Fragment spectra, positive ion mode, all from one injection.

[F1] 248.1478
strong (>30%): 85.028 [C4H5O2+]
medium (5-30%): 57.034 [C3H5O+] 62.056 136.056 199.153
Best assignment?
Best ion formula, uncertain: C11H22NO5+.

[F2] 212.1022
strong (>30%): 95.061 [C5H7N2+]
medium (5-30%): 43.019 [C2H3O+] 68.050 [C4H6N+] 108.083 112.086 [C5H10N3+] 194.093 [C9H12N3O2+ (loss of H2O)]
weak (<5%): 43.015 79.053 98.971 108.077 111.076
Annotation?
Tentatively 4-[2-(1H-imidazol-5-yl)ethylamino]-4-oxobutanoic acid, O=C(O)CCC(=O)NCCc1cnc[nH]1 (C9H13N3O3, [M+H]+).
Ranked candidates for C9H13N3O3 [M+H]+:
4-[2-(1H-imidazol-5-yl)ethylamino]-4-oxobutanoic acid, O=C(O)CCC(=O)NCCc1cnc[nH]1 55%
none of these 45%

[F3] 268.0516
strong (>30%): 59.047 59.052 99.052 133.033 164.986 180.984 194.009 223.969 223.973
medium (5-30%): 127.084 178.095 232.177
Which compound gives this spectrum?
Composition C9H15KN3O2S+; not identified further. Another ion of the same compound would help confirm this. Some main peaks are unassigned, so the spectrum may be mixed.

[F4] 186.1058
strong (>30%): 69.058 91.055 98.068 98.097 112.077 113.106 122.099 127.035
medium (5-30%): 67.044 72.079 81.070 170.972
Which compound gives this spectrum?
Best ion formula, uncertain: C8H16N3S+. May be an in-source fragment.

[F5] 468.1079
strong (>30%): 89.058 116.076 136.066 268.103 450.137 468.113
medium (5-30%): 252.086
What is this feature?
Best ion formula, uncertain: C16H23KN5O9+. Another ion of the same compound would help confirm this.

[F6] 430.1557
strong (>30%): 136.062 [C5H6N5+] 268.105 [C10H14N5O4+]
medium (5-30%): 298.121 [C9H20N3O8+]
weak (<5%): 85.029 [C4H5O2+] 127.040 430.159 [precursor]
Annotation?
[M+H]+ of C16H23N5O9; a weak lead is Nc1ncnc2c1ncn2C1OC(CO)C(OC2OC(CO)C(O)C(O)C2O)C1O or something close to it. Class: Purine nucleosides.
Ranked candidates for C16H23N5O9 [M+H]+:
Nc1ncnc2c1ncn2C1OC(CO)C(OC2OC(CO)C(O)C(O)C2O)C1O 24%
Nc1ncnc2c1ncn2C1OC(COC2OC(CO)C(O)C(O)C2O)C(O)C1O (in silico) 7%
none of these 69%

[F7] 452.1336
strong (>30%): 452.139 [precursor]
medium (5-30%): 141.114 [C6H13N4+] 290.086
weak (<5%): 126.061 228.159 290.058 [C7H13N3NaO8+] 434.414
What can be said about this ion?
[M+Na]+ of C16H23N5O9; a weak lead is Nc1ncnc2c1ncn2C1OC(CO)C(OC2OC(CO)C(O)C(O)C2O)C1O or something close to it. Class: Purine nucleosides. Another ion of the same compound would help confirm this.

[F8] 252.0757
strong (>30%): 59.050 [C3H7O+] 104.106 [C5H14NO+ choline] 178.041 193.052 223.983
medium (5-30%): 67.055 [C5H7+] 98.959 98.961 138.979 145.040 [C3H10N2NaOS+] 165.004 167.012 193.066 216.104
What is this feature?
[M+Na]+ of C9H15N3O2S, probably Ergothioneine, C[N+](C)(C)C(Cc1cnc([S-])[nH]1)C(=O)O. Class: Carboxylic acids and derivatives. Another ion of the same compound would help confirm this.

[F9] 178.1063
strong (>30%): 74.061 [C3H8NO+] 118.087 [C5H12NO2+ (loss of C2H4O2)]
medium (5-30%): 58.993 70.064 [C4H8N+] 82.046 91.055 117.042 120.074 151.123
Best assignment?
Tentatively 3-[bis(2-hydroxyethyl)amino]propanoic acid, O=C(O)CCN(CCO)CCO (C7H15NO4, [M+H]+). Class: Carboxylic acids and derivatives.
Ranked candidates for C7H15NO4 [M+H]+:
3-[bis(2-hydroxyethyl)amino]propanoic acid, O=C(O)CCN(CCO)CCO 69%
none of these 31%

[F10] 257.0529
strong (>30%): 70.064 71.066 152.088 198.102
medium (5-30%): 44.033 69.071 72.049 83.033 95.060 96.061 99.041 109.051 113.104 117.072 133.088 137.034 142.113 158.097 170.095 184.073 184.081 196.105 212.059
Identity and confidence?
Composition C8H14KN2O5+; not identified further. Another ion of the same compound would help confirm this. Some main peaks are unassigned, so the spectrum may be mixed.

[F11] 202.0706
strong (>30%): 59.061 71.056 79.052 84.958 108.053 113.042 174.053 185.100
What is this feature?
Composition C8H12NO5+; not identified further. Another ion of the same compound would help confirm this. Some main peaks are unassigned, so the spectrum may be mixed.

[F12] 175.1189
strong (>30%): 70.065 [C4H8N+]
medium (5-30%): 60.055 115.058
weak (<5%): 60.053 70.033 71.047 97.046 129.074
Which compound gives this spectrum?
[M+H]+ of C6H14N4O2, probably Arginine, NC(N)=NCCCC(N)C(=O)O. Class: Carboxylic acids and derivatives.
Ranked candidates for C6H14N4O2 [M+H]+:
Arginine, NC(N)=NCCCC(N)C(=O)O 71%
none of these 29%

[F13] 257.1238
strong (>30%): 110.071 [C5H8N3+]
medium (5-30%): 83.063 93.041 122.099
weak (<5%): 66.042 82.052 130.053 141.077 156.072 211.179
What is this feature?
Best ion formula, uncertain: C10H17N4O4+.
Ranked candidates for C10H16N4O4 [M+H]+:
Thr-His, CC(O)C(N)C(=O)NC(Cc1cnc[nH]1)C(=O)O 12%
Histidylthreonine, CC(O)C(NC(=O)C(N)Cc1c[nH]cn1)C(=O)O 4%
none of these 84%

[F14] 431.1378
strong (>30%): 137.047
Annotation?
Ion C16H23N4O10+, likely [M+H]+ of C16H22N4O10; structure open. Another ion of the same compound would help confirm this.

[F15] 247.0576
strong (>30%): 98.984 [H4O4P+] 136.062
weak (<5%): 56.049
Best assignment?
Best ion formula, uncertain: C6H16O8P+.
Ranked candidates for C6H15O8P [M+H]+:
glycero-3-phospho-(1'-glycerol), O=P(O)(OCC(O)CO)OCC(O)CO 43%
O=P(O)(OCC(O)CO)OC(CO)CO 3%
none of these 54%

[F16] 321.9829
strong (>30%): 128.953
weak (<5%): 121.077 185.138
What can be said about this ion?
Best ion formula, uncertain: C10H10N3NaO2PS2+.
